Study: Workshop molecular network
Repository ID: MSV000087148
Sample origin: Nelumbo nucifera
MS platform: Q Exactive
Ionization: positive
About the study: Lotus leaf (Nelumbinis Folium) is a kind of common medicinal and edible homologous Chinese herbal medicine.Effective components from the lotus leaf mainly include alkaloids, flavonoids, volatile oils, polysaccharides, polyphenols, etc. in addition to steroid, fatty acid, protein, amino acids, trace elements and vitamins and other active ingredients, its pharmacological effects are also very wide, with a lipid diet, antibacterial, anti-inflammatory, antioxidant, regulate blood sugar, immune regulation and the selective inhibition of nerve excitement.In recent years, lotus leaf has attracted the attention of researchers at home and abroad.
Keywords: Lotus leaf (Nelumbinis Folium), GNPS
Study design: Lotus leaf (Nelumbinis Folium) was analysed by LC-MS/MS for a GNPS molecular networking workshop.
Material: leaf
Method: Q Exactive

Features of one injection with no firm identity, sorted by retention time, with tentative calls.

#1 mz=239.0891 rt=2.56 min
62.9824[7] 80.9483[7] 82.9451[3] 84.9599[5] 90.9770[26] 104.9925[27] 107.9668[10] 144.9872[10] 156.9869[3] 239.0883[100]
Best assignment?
Unassigned.

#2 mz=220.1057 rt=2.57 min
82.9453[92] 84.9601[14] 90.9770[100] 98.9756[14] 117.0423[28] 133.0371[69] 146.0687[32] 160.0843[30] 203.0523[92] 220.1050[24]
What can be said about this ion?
Best ion formula, uncertain: C9H15N3NaO2+. The call may need more than this one scan. Some main peaks are unassigned, so the spectrum may be mixed.

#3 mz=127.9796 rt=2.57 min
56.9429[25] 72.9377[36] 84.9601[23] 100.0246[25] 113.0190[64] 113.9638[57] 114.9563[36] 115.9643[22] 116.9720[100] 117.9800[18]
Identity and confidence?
Likely inorganic or metal-containing ion.

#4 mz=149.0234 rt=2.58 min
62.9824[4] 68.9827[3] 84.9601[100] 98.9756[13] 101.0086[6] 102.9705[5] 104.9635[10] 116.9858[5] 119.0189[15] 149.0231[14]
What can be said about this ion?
Likely inorganic or metal-containing ion.

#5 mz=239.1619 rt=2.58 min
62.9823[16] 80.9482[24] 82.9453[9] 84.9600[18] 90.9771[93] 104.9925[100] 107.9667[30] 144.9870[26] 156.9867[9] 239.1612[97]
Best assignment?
Not annotated.

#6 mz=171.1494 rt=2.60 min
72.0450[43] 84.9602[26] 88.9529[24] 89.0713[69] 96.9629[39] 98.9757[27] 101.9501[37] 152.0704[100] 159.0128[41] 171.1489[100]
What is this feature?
Best ion formula, uncertain: C9H19N2O+. The call may need more than this one scan. Some main peaks are unassigned, so the spectrum may be mixed.

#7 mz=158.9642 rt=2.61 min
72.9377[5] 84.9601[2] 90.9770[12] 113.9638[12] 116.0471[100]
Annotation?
Likely inorganic or metal-containing ion.

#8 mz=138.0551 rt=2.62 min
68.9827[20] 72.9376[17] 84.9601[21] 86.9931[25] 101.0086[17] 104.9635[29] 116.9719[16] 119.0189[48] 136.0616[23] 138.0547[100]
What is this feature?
Best ion formula, uncertain: C7H8NO2+. The call may need more than this one scan. Some main peaks are unassigned, so the spectrum may be mixed.

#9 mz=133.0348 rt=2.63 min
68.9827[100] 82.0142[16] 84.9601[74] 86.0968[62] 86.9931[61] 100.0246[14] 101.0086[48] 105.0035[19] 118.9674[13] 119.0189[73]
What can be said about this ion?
Reads as magnesium adduct ion (MgC3H9O4+).

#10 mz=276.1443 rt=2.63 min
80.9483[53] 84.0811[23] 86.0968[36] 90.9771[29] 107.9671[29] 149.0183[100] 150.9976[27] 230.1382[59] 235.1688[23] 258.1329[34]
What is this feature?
Best ion formula, uncertain: C12H22NO6+.

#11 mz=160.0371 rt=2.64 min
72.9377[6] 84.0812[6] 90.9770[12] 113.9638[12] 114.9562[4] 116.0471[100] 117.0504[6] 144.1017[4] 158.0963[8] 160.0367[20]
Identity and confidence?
Precursor loses CO2 to 116.0471.

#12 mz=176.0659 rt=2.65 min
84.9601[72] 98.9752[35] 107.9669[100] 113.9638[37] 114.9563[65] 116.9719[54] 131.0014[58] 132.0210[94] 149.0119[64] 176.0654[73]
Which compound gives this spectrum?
Not annotated.

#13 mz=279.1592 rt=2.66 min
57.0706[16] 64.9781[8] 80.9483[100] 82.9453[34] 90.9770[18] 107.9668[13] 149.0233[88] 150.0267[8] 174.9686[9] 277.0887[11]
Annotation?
Ion C16H23O4+, likely [M+H]+ of C16H22O4; structure open. Some main peaks are unassigned, so the spectrum may be mixed.

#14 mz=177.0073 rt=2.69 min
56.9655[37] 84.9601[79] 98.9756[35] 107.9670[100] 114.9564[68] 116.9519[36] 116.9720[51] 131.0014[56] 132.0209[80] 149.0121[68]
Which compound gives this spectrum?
Likely inorganic or metal-containing ion.

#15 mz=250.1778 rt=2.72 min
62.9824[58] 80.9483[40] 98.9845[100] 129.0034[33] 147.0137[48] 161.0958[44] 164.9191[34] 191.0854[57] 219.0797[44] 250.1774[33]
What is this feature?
Unknown.
